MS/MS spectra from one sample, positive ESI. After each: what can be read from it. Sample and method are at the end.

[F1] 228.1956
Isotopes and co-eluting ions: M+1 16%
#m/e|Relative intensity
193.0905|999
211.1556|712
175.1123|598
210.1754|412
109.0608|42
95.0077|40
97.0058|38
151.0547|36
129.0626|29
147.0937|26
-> Tentative composition C13H26NO2+. Much of the strong signal is not assigned to this ion. Elutes at 70.1 min. Energy setting: 35.

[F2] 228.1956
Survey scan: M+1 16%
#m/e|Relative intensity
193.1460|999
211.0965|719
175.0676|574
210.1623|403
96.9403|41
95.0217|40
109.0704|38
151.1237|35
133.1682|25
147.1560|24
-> Tentative composition C13H26NO2+. Elutes at 70.5 min. Energy setting: 35.

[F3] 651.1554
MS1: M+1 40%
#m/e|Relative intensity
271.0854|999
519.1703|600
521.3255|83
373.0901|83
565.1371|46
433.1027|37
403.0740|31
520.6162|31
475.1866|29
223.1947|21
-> Formula candidates: C21H37N2O17P2+ (75% of fragment height). Elutes at 70.5 min. Energy setting: 35.

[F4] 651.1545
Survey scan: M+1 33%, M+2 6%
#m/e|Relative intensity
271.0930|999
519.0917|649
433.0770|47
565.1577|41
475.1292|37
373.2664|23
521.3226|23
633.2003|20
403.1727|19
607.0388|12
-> Formula candidates: C27H32NaO17+ (82% of fragment height). Elutes at 70.9 min. Energy setting: 35.

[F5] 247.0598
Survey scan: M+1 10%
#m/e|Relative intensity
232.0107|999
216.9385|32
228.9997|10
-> Composition C13H11O5+; not identified further. This scan alone may not settle the call. Much of the strong signal is not assigned to this ion. Elutes at 71.4 min. Energy setting: 35.

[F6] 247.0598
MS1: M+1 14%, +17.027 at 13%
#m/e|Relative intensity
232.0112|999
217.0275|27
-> Composition C13H11O5+; not identified further. This scan alone may not settle the call. Much of the strong signal is not assigned to this ion. Elutes at 71.5 min. Energy setting: 35.

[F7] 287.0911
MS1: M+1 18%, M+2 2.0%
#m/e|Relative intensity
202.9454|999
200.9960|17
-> Tentative composition C16H15O5+. This scan alone may not settle the call. Much of the strong signal is not assigned to this ion. Elutes at 75.7 min. Energy setting: 35.

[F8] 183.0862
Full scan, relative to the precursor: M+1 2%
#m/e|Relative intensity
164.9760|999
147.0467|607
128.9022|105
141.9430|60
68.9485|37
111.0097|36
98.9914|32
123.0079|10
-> Tentative composition C6H15O6+. Much of the strong signal is not assigned to this ion. Elutes at 77.0 min. Energy setting: 35.

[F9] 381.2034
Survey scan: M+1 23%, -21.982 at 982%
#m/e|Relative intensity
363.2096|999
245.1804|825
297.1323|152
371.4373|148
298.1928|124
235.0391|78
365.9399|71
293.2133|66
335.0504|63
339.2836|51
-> Tentative composition C22H30NaO4+. This ion alone may not settle the call. Much of the strong signal is not assigned to this ion. Elutes at 78.7 min. Energy setting: 35.

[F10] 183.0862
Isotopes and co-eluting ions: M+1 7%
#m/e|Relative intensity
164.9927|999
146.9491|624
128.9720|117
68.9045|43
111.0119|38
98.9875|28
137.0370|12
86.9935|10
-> Tentative composition C6H15O6+. Much of the strong signal is not assigned to this ion. Elutes at 78.7 min. Energy setting: 35.

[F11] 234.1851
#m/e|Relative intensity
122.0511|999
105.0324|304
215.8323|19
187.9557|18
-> Tentative composition C15H24NO+. Much of the strong signal is not assigned to this ion. Elutes at 80.5 min. Energy setting: 35.

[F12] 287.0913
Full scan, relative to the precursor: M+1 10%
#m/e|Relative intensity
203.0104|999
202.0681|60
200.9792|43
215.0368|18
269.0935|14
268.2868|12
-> Tentative composition C16H15O5+. This scan alone may not settle the call. Much of the strong signal is not assigned to this ion. Elutes at 80.6 min. Energy setting: 35.

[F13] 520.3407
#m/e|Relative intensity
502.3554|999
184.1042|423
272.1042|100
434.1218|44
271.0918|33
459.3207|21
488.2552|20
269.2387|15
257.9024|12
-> Tentative composition C26H51NO7P+. This scan alone may not settle the call. Much of the strong signal is not assigned to this ion. Elutes at 81.7 min. Energy setting: 35.

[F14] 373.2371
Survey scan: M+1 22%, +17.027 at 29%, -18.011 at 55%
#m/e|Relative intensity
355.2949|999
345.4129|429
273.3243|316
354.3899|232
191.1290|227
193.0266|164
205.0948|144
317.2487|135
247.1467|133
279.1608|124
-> Tentative composition C23H33O4+. This ion alone may not settle the call. Much of the strong signal is not assigned to this ion. Elutes at 82.9 min. Energy setting: 35.

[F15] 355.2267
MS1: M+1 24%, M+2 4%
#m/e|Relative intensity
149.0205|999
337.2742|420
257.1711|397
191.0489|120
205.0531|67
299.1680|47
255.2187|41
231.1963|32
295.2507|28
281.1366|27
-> Tentative composition C23H31O3+. This scan alone may not settle the call. Much of the strong signal is not assigned to this ion. Elutes at 83.0 min. Energy setting: 35.

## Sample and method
Listed for the study as a whole: Petroselinum crispum, blank sample
Instrument: LTQ-FT (Thermo Fisher Scientific)
Sample metadata: cultivar: Paramount; tissue: shoot; treatment: greenhouse grown, 15N labeled
Title: LC-MS analysis of parsley
